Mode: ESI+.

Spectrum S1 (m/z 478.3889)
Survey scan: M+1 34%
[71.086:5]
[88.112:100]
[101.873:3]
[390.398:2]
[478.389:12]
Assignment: Ion formula probably C29H52NO4+. Class: Steroids and steroid derivatives. (p = 0.78). It comes off at 841 s. Collision energy 21.
Peak formulas, by exact mass: 71.086: C5H11+; 88.112: C5H14N+; 478.389: precursor

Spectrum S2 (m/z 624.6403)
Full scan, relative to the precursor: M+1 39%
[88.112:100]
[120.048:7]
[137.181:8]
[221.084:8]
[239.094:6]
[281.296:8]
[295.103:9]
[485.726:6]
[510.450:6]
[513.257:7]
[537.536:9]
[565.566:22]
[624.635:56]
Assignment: Ranked ion formulas (unconfirmed): C39H82N3O2+ (55% of fragment height). Precursor loses C3H9N to 565.566. It comes off at 841 s. Collision energy 21.

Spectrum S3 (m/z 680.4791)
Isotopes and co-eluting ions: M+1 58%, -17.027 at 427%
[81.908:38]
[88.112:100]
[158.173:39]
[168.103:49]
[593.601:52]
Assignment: Composition C42H67NO4P+; not identified further. Another ion of the same compound would help confirm this. It comes off at 841 s. Collision energy 21.

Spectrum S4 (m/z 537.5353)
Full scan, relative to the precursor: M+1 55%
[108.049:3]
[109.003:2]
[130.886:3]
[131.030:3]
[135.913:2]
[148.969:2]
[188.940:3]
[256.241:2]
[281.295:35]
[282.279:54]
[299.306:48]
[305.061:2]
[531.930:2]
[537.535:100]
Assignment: [M+H]+ of C34H68N2O2; probably N-[2-(hexadecanoylamino)ethyl]hexadecanamide, CCCCCCCCCCCCCCCC(=O)NCCNC(=O)CCCCCCCCCCCCCCC or a near isomer. Class: Fatty Acyls. (p = 0.71). It comes off at 842 s. Collision energy 21.
Peak formulas, by exact mass: 281.295: C18H37N2+; 282.279: C18H36NO+; 299.306: C18H39N2O+; 537.535: precursor
Possible structures for C34H68N2O2 [M+H]+ (probability): N-[2-(hexadecanoylamino)ethyl]hexadecanamide, CCCCCCCCCCCCCCCC(=O)NCCNC(=O)CCCCCCCCCCCCCCC: 0.71; 2-hexyl-N-[2-(2-hexyldecanoylamino)ethyl]decanamide, CCCCCCCCC(CCCCCC)C(=O)NCCNC(=O)C(CCCCCC)CCCCCCCC: 0.04; other: 0.25

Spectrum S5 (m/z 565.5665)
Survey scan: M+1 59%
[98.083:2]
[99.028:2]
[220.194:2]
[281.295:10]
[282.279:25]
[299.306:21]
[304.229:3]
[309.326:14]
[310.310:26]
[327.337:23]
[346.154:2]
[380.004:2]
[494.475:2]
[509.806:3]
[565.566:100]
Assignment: [M+H]+ of C36H72N2O2; probably N-[2-(hexadecanoylamino)ethyl]octadecanamide, CCCCCCCCCCCCCCCCCC(=O)NCCNC(=O)CCCCCCCCCCCCCCC or a near isomer. (p = 0.72). It comes off at 842 s. Collision energy 21.
Peak formulas, by exact mass: 281.295: C18H37N2+; 282.279: C18H36NO+; 299.306: C18H39N2O+; 309.326: C20H41N2+; 310.310: C20H40NO+; 327.337: C20H43N2O+; 565.566: precursor
Possible structures for C36H72N2O2 [M+H]+ (probability): N-[2-(hexadecanoylamino)ethyl]octadecanamide, CCCCCCCCCCCCCCCCCC(=O)NCCNC(=O)CCCCCCCCCCCCCCC: 0.72; other: 0.28

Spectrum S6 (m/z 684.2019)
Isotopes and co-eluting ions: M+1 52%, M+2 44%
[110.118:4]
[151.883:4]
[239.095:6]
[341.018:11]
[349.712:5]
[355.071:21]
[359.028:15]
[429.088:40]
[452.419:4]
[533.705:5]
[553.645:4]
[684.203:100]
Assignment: Likely siloxane background ion. (p = 0.95). It comes off at 842 s. Collision energy 21.

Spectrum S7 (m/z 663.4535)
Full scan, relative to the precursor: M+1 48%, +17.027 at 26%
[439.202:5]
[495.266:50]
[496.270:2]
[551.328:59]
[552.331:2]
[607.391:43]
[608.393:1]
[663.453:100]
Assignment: Likely Tris(2,4-di-tert-butylphenyl)phosphate, CC(C)(C)c1ccc(OP(=O)(Oc2ccc(C(C)(C)C)cc2C(C)(C)C)Oc2ccc(C(C)(C)C)cc2C(C)(C)C)c(C(C)(C)C)c1 (C42H63O4P, [M+H]+). Class: Organic phosphoric acids and derivatives. (p = 0.81). It comes off at 843 s. Collision energy 21.
Peak formulas, by exact mass: 439.202: C26H32O4P+; 495.266: C30H40O4P+ loss of C12H24; 551.328: C34H48O4P+ loss of C8H16; 607.391: C38H56O4P+ loss of C4H8; 663.453: precursor
Possible structures for C42H63O4P [M+H]+ (probability): Tris(2,4-di-tert-butylphenyl)phosphate, CC(C)(C)c1ccc(OP(=O)(Oc2ccc(C(C)(C)C)cc2C(C)(C)C)Oc2ccc(C(C)(C)C)cc2C(C)(C)C)c(C(C)(C)C)c1: 0.81; other: 0.19

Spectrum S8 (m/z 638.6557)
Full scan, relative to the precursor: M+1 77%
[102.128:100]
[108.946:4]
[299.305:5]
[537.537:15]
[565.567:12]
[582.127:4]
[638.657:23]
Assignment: Ranked ion formulas (unconfirmed): C40H84N3O2+ (83% of fragment height). It comes off at 843 s. Collision energy 21.

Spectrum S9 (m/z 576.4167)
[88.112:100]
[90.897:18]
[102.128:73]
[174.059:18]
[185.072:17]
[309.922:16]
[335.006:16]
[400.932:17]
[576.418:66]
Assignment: Unknown. It comes off at 843 s. Collision energy 21.

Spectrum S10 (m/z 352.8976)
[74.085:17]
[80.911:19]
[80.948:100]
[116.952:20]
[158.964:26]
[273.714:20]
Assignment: Likely inorganic or metal-containing ion. (p = 0.65). It comes off at 843 s. Collision energy 21.

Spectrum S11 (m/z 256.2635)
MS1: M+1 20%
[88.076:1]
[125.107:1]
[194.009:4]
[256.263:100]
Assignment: Composition C16H34NO+; not identified further. Possibly formed in the source. It comes off at 844 s. Collision energy 21.

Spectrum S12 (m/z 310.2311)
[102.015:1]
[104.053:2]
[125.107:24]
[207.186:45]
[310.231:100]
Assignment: [M+H]+ of C17H31N3S; best candidate, uncertain: N,N'-dicyclohexylthiomorpholine-4-carboximidamide, C1CCC(N=C(NC2CCCCC2)N2CCSCC2)CC1. (p = 0.57). It comes off at 844 s. Collision energy 21.
Peak formulas, by exact mass: 104.053: C4H10NS+; 125.107: C7H13N2+ loss of C10H19NS; 207.186: C13H23N2+ loss of C4H9NS; 310.231: precursor
Possible structures for C17H31N3S [M+H]+ (probability): N,N'-dicyclohexylthiomorpholine-4-carboximidamide, C1CCC(N=C(NC2CCCCC2)N2CCSCC2)CC1: 0.57; other: 0.43

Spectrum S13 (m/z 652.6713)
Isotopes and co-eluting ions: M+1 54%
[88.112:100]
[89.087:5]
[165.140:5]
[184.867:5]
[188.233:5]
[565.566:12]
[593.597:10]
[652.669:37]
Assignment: Ranked ion formulas (unconfirmed): C41H86N3O2+ (65% of fragment height). It comes off at 844 s. Collision energy 21.

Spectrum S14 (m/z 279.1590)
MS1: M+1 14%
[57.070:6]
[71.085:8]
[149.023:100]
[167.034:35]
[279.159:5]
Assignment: [M+H]+ of C16H22O4; best candidate, uncertain: MEHP, CCCCC(CC)COC(=O)c1ccccc1C(=O)O. Class: Benzene and substituted derivatives. (p = 0.67). It comes off at 845 s. Collision energy 21.
Peak formulas, by exact mass: 57.070: C4H9+; 71.085: C5H11+; 149.023: C8H5O3+ loss of C8H18O; 167.034: C8H7O4+ loss of C8H16; 279.159: precursor
Possible structures for C16H22O4 [M+H]+ (probability): MEHP, CCCCC(CC)COC(=O)c1ccccc1C(=O)O: 0.67; Octyl hydrogen phthalate, CCCCCCCCOC(=O)c1ccccc1C(=O)O: 0.04; other: 0.29

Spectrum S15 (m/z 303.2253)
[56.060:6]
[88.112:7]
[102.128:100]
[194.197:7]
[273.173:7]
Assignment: Unassigned. It comes off at 846 s. Collision energy 21.

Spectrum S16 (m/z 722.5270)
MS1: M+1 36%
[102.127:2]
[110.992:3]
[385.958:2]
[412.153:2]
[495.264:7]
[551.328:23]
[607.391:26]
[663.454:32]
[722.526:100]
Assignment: Precursor loses C3H9N to 663.454. It comes off at 847 s. Collision energy 21.

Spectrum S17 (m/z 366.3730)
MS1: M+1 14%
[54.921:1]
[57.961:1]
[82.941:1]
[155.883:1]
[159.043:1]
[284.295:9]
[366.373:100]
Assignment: Ion formula probably C24H48NO+. (p = 0.68). It comes off at 847 s. Collision energy 21.
Peak formulas, by exact mass: 284.295: C18H38NO+ loss of C6H10; 366.373: precursor
Possible structures for C24H47NO [M+H]+ (probability): N-cyclohexyloctadecanamide, CCCCCCCCCCCCCCCCCC(=O)NC1CCCCC1: 0.12; other: 0.88

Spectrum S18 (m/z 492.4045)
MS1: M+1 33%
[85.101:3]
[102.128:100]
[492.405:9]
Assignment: Ion formula probably C30H54NO4+. This scan alone may not settle the call. (p = 0.80). It comes off at 847 s. Collision energy 21.

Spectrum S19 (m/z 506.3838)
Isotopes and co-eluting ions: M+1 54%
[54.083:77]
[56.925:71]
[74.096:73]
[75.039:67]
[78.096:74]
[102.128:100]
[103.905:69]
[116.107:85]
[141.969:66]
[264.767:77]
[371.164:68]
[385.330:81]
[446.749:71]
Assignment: Ion formula probably C30H52NO5+. Much of the strong signal is not assigned to this ion. It comes off at 848 s. Collision energy 21.

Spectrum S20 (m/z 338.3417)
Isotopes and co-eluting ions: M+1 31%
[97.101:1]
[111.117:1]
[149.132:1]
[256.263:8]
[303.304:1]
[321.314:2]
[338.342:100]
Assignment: C22H44NO+; most likely C22H43NO as [M+H]+. No structure assigned. (p = 0.74). It comes off at 849 s. Collision energy 21.
Peak formulas, by exact mass: 97.101: C7H13+; 111.117: C8H15+; 149.132: C11H17+ loss of C11H27NO; 256.263: C16H34NO+ loss of C6H10; 303.304: C22H39+ loss of H2O + NH3; 338.342: precursor
Possible structures for C22H43NO [M+H]+ (probability): N-cyclohexylhexadecanamide, CCCCCCCCCCCCCCCC(=O)NC1CCCCC1: 0.11; other: 0.89

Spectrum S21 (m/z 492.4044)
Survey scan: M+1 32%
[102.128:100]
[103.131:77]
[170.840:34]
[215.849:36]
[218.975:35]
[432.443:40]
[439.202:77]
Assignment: Ion formula probably C30H54NO4+. This scan alone may not settle the call. Much of the strong signal is not assigned to this ion. It comes off at 849 s. Collision energy 21.

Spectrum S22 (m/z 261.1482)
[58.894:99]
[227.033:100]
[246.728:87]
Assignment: Ion formula probably C16H21O3+. Another ion of the same compound would help confirm this. It comes off at 849 s. Collision energy 21.

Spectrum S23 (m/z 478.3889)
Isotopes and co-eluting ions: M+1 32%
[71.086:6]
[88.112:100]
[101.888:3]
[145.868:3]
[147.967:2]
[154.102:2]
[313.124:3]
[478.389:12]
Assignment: Ion formula probably C29H52NO4+. Class: Steroids and steroid derivatives. (p = 0.87). It comes off at 849 s. Collision energy 21.
Peak formulas, by exact mass: 71.086: C5H11+; 88.112: C5H14N+; 478.389: precursor

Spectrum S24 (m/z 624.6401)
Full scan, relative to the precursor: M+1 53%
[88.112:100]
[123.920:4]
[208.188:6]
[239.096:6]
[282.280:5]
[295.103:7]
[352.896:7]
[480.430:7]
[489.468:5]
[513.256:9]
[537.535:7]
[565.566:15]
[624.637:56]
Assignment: Ranked ion formulas (unconfirmed): C39H82N3O2+ (43% of fragment height). Precursor loses C3H9N to 565.566. It comes off at 850 s. Collision energy 21.

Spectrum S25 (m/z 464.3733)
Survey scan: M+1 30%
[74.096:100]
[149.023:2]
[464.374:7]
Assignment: Ion formula probably C28H50NO4+. (p = 0.78). It comes off at 850 s. Collision energy 21.
Peak formulas, by exact mass: 74.096: C4H12N+; 464.374: precursor

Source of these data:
Organism or sample type: Homo sapiens; human cytomegalovirus
Mass spectrometer: Thermo Orbitrap Exploris 240
Dose: 100 ug/mL
Time: 72 hours post infection
Material: cultured primary fibroblast cells
Strain: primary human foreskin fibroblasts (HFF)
Method: positive mode, reversed phase C18
Treatment: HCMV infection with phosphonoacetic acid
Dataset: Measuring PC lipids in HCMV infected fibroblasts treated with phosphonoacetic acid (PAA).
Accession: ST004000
